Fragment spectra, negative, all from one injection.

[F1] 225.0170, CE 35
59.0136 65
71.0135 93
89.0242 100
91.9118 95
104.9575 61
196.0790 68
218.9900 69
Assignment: Best ion formula, uncertain: C6H10O7P-. A better scan would help confirm this. Some main peaks are unassigned, so the spectrum may be mixed. Retention time: 2.3 min.

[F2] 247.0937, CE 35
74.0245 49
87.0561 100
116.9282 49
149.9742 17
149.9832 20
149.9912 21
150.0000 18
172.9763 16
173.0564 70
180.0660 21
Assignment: Formula candidates: C9H15N2O6- (46% of fragment height). If right, neutral C9H16N2O6, [M-H]-. Assuming C9H15N2O6-: main product ions: 173.0564 C6H9N2O4-, 87.0561 C3H7N2O-, 74.0245 C2H4NO2-. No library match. Retention time: 2.3 min.

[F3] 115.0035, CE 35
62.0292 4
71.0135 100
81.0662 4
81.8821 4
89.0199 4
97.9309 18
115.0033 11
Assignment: Best ion formula, uncertain: C4H3O4-. Retention time: 2.3 min.
Assigned peaks: 71.0135 = C3H3O2- (CO2 lost); 115.0033 = C4H3O4- (precursor)
Candidates for C4H4O4 [M-H]-, with the chance of each: 0.16 Fumaric acid, O=C(O)C=CC(=O)O; 0.84 something else

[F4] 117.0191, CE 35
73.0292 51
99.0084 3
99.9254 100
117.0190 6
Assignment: Composition C4H5O4-; not identified further. The spectrum may be mixed. Retention time: 2.3 min.

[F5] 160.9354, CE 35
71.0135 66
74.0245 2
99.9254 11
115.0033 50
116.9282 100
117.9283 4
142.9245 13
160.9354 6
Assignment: Probably not a sample metabolite as such: iron adduct ion, FeCH3N3OS-. Retention time: 2.3 min.

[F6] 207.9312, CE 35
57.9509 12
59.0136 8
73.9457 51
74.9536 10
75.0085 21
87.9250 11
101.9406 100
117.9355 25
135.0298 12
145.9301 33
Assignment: Reads as inorganic or metal-containing ion. Retention time: 2.3 min.

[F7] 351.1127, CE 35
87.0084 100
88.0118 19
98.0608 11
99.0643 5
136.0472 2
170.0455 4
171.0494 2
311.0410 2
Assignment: Ion C13H20NO10-, likely [M-H]- of C13H21NO10; structure open. Likely class: Organooxygen compounds. The selected precursor is its M+1 isotope peak. Retention time: 2.3 min.

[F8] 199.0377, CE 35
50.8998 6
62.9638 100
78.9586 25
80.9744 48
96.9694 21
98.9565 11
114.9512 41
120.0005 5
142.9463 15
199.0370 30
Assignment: Composition C5H12O6P-; not identified further. A better scan would help confirm this. Retention time: 2.4 min.
Assigned peaks: 78.9586 = O3P-; 80.9744 = H2O3P-; 96.9694 = H2O4P-; 199.0370 = C5H12O6P- (precursor)

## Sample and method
Organism: Homo sapiens
Acquired on: Thermo Fusion Tribrid Orbitrap
Sample: treatment: after FMT-AID; material: colon biopsy; clinical group: ulcerative colitis; factor: Post-FMT; chromatography: Reversed phase; ACQUITY UPLC CSH C18 (100 x 1 mm, 1.7 um); sample source: Biopsy
Project: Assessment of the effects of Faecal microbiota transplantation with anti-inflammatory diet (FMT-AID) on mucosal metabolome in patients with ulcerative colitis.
